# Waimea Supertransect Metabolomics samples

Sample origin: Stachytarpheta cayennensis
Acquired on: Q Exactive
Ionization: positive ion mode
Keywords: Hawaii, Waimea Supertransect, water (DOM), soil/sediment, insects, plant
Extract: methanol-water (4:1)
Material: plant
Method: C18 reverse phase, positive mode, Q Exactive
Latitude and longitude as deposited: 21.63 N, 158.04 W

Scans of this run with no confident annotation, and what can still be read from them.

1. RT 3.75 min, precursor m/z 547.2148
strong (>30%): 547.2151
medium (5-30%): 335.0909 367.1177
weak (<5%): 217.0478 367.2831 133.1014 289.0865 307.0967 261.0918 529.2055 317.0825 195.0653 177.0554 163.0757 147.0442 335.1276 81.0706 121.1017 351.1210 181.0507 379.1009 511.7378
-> Ion formula C26H36NaO11+; adduct and structure open. This scan alone may not settle the call.

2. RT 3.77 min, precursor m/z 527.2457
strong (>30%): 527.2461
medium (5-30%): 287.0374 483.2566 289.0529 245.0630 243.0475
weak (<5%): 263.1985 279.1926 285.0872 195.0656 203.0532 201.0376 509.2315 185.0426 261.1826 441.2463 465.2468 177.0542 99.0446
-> C24H40NaO11+; most likely C24H40O11 as [M+Na]+. No structure assigned. Confidence 0.86.
Assigned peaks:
- 527.2461: C24H40NaO11+ (precursor)
- 483.2566: C23H40NaO9+ loss of CO2
- 465.2468: C23H38NaO8+ loss of CH2O3
- 441.2463: C21H38NaO8+ loss of C3H2O3
- 289.0529: C9H14NaO9+
- 287.0374: C9H12NaO9+
- 279.1926: C15H28NaO3+
- 263.1985: C15H28NaO2+
- 261.1826: C15H26NaO2+
- 245.0630: C8H14NaO7+
- 243.0475: C8H12NaO7+
- 203.0532: C6H12NaO6+
- 201.0376: C6H10NaO6+
- 195.0656: C10H11O4+
- 185.0426: C6H10NaO5+

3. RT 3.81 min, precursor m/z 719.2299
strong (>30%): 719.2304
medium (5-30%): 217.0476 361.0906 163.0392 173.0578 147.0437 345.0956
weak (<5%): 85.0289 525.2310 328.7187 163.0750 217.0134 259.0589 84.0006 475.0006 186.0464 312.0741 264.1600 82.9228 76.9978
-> Best ion formula, uncertain: C36H40NaO14+. Confidence 0.75.
Assigned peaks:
- 719.2304: C36H40NaO14+ (precursor)
- 361.0906: C16H18NaO8+
- 345.0956: C16H18NaO7+
- 217.0476: C10H10NaO4+
- 173.0578: C9H10NaO2+
- 163.0750: C10H11O2+
- 163.0392: C9H7O3+
- 147.0437: C9H7O2+
- 85.0289: C4H5O2+

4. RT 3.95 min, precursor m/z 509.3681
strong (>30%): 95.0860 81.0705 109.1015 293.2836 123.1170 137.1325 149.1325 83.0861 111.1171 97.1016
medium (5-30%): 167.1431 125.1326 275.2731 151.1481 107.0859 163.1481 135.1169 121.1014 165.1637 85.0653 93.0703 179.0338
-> Best ion formula, uncertain: C26H53O9+. Confidence 0.58.
Assigned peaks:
- 275.2731: C20H35+
- 179.0338: C9H7O4+
- 167.1431: C11H19O+
- 165.1637: C12H21+
- 163.1481: C12H19+
- 151.1481: C11H19+
- 149.1325: C11H17+
- 137.1325: C10H17+
- 135.1169: C10H15+
- 125.1326: C9H17+
- 123.1170: C9H15+
- 121.1014: C9H13+
- 111.1171: C8H15+
- 109.1015: C8H13+
- 107.0859: C8H11+
- 97.1016: C7H13+
- 95.0860: C7H11+
- 93.0703: C7H9+
- 85.0653: C5H9O+
- 83.0861: C6H11+
- 81.0705: C6H9+

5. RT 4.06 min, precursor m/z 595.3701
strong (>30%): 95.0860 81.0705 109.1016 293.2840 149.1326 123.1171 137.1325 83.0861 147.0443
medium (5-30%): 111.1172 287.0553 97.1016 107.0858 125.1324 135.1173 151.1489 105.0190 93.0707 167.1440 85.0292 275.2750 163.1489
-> Best ion formula, uncertain: C29H55O12+. Confidence 0.56.
Assigned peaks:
- 293.2840: C20H37O+
- 167.1440: C11H19O+
- 163.1489: C12H19+
- 151.1489: C11H19+
- 149.1326: C11H17+
- 147.0443: C9H7O2+
- 137.1325: C10H17+
- 135.1173: C10H15+
- 125.1324: C9H17+
- 123.1171: C9H15+
- 111.1172: C8H15+
- 109.1016: C8H13+
- 107.0858: C8H11+
- 105.0190: C3H5O4+
- 97.1016: C7H13+
- 95.0860: C7H11+
- 93.0707: C7H9+
- 85.0292: C4H5O2+
- 83.0861: C6H11+
- 81.0705: C6H9+

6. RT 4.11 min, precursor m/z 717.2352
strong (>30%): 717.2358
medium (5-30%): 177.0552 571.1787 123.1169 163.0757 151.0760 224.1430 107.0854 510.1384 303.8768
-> Best ion formula, uncertain: C33H42NaO16+. This scan alone may not settle the call. Confidence 0.86.
Assigned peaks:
- 717.2358: C33H42NaO16+ (precursor)
- 571.1787: C27H32NaO12+ loss of C6H10O4
- 510.1384: C23H26O13+•
- 177.0552: C10H9O3+
- 163.0757: C10H11O2+
- 151.0760: C9H11O2+
- 123.1169: C9H15+
- 107.0854: C8H11+

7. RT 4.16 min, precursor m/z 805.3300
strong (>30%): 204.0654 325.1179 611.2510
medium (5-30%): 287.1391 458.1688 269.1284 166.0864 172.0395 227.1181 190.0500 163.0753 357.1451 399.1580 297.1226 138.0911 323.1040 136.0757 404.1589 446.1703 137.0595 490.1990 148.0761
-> Likely Ep-PxB-5, C=CC1=C(C)C(=Cc2[nH]c(C3c4[nH]c(Cc5[nH]c(C=O)c(C)c5CCOC5OC(CO)C(O)C(O)C5O)c(C)c4C(=O)C3C(=O)OC)c(CCC(=O)O)c2C)NC1=O or a close isomer (C41H48N4O13, [M+H]+). Class: Tetrapyrroles and derivatives. Confidence 0.70.
Ranked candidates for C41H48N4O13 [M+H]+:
- Ep-PxB-5, C=CC1=C(C)C(=Cc2[nH]c(C3c4[nH]c(Cc5[nH]c(C=O)c(C)c5CCOC5OC(CO)C(O)C(O)C5O)c(C)c4C(=O)C3C(=O)OC)c(CCC(=O)O)c2C)NC1=O, p=0.70
- C=CC1=C(C)C(=Cc2[nH]c(C3c4[nH]c(Cc5[nH]c(C=O)c(C)c5CCO)c(C)c4C(=O)C3C(=O)OC)c(CCC(=O)OC3OC(CO)C(O)C(O)C3O)c2C)NC1=O (in silico), p=0.06
- other, p=0.24
Assigned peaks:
- 458.1688: C23H26N2O8+•
- 446.1703: C25H24N3O5+
- 399.1580: C24H21N3O3+•
- 357.1451: C19H21N2O5+
- 325.1179: C18H17N2O4+
- 323.1040: C6H19N4O11+
- 287.1391: C16H19N2O3+
- 269.1284: C16H17N2O2+
- 227.1181: C14H15N2O+
- 204.0654: C11H10NO3+
- 190.0500: C10H8NO3+
- 172.0395: C10H6NO2+
- 166.0864: C9H12NO2+
- 163.0753: C10H11O2+
- 148.0761: C9H10NO+
- 138.0911: C8H12NO+
- 137.0595: C8H9O2+
- 136.0757: C8H10NO+

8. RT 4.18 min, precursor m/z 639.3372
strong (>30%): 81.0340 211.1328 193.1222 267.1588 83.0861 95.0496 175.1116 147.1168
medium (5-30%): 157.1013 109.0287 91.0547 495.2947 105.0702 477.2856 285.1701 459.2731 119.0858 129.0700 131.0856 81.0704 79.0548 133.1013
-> Neutral losses: C6H10O5 to 477.2856. By mass alone: 157.1013 C12H13+, 147.1168 C11H15+, 133.1013 C10H13+, 131.0856 C10H11+, 129.0700 C10H9+, 119.0858 C9H11+, 109.0287 C6H5O2+, 105.0702 C8H9+, 95.0496 C6H7O+, 91.0547 C7H7+, 81.0704 C6H9+, 79.0548 C6H7+.
